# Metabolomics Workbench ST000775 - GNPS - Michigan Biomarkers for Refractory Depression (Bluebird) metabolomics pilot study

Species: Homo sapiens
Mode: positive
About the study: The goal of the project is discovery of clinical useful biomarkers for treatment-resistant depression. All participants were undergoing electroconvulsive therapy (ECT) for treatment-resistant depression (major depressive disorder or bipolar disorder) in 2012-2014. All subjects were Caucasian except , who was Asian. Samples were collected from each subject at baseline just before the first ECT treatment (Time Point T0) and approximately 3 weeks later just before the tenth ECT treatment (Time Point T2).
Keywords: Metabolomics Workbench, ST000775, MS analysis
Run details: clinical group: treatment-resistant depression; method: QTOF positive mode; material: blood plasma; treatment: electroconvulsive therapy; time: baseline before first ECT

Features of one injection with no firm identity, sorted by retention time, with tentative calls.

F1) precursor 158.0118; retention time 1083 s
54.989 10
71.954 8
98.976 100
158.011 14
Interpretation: Reads as inorganic or metal-containing ion.

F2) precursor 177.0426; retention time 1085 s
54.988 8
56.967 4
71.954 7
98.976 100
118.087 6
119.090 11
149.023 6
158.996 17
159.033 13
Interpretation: Reads as metal adduct ion.

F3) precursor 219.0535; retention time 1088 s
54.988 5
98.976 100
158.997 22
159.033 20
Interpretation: Reads as metal adduct ion.

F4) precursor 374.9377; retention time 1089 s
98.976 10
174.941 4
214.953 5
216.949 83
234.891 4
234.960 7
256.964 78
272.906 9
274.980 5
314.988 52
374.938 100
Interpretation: Reads as inorganic or metal-containing ion.

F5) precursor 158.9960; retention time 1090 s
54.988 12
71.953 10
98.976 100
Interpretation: Reads as inorganic or metal-containing ion.

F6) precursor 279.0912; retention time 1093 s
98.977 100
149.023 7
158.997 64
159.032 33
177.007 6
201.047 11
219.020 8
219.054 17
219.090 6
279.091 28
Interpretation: Reads as metal adduct ion.

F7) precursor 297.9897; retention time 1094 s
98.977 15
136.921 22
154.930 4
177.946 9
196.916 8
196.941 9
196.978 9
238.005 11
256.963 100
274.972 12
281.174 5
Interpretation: Reads as inorganic or metal-containing ion.

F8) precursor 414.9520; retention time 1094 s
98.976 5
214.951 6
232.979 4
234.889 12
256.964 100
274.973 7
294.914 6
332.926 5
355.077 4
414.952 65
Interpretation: Reads as inorganic or metal-containing ion.

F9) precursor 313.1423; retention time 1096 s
59.062 5
91.055 82 C7H7+
149.023 100 C8H5O3+
186.889 8
205.085 26 C12H13O3+
228.900 5
234.890 7
234.980 4
239.068 5
271.943 7
295.223 6
296.216 4
313.145 29 C19H21O4+ (precursor)
Interpretation: Tentative composition C19H21O4+. The call may need more than this one scan.
Ranked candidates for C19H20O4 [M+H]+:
- Benzyl butyl phthalate, CCCCOC(=O)c1ccccc1C(=O)OCc1ccccc1, p=0.48
- not listed, p=0.52

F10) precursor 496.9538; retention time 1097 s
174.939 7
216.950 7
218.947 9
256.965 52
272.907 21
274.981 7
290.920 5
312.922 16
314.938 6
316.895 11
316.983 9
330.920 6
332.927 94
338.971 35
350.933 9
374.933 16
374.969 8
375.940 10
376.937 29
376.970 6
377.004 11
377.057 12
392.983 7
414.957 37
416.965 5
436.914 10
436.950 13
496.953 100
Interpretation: Reads as inorganic or metal-containing ion. A better scan would help confirm this.

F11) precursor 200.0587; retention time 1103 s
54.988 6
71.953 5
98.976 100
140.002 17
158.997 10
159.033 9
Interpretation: Probably not a sample metabolite as such: calcium adduct ion, CaC7H14NO3+.

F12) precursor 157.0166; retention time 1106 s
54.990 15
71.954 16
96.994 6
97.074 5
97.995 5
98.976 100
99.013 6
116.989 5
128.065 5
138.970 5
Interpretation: Reads as inorganic or metal-containing ion.

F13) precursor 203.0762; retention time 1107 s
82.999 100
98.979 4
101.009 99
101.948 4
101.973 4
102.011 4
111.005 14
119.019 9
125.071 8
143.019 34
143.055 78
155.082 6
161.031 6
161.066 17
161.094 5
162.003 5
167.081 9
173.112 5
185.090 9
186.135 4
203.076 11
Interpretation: Neutral losses: C2H2O to 161.066, C2H4O2 to 143.055. No confident formula. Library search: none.

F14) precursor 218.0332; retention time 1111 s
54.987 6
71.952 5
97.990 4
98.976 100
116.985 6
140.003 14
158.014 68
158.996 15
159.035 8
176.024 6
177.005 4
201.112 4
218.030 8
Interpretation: Probably not a sample metabolite as such: calcium adduct ion, CaC6H12NO5+.

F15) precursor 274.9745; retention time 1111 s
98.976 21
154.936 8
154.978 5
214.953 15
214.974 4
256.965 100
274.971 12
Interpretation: Reads as inorganic or metal-containing ion.

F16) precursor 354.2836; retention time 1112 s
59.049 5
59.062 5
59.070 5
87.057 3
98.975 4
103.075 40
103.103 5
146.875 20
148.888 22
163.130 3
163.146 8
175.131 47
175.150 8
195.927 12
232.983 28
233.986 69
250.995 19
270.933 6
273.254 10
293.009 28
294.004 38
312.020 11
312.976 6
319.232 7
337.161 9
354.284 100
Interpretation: Ion C17H40NO6+, likely [M+NH4]+ of C17H36O6; structure open. Much of the strong signal is not assigned to this ion.

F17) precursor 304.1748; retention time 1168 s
69.035 6 C4H5O+
98.976 5
113.060 100 C6H9O2+
262.981 8
287.150 17 C14H23O6+ (loss of NH3)
304.175 24 C14H26NO6+ (precursor)
Interpretation: [M+NH4]+ of C14H22O6; a weak lead is C=C(C)C(=O)OCCOCCOCCOC(=O)C(=C)C or something close to it. Class: Carboxylic acids and derivatives.
Ranked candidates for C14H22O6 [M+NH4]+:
- C=C(C)C(=O)OCCOCCOCCOC(=O)C(=C)C, p=0.47
- not listed, p=0.53
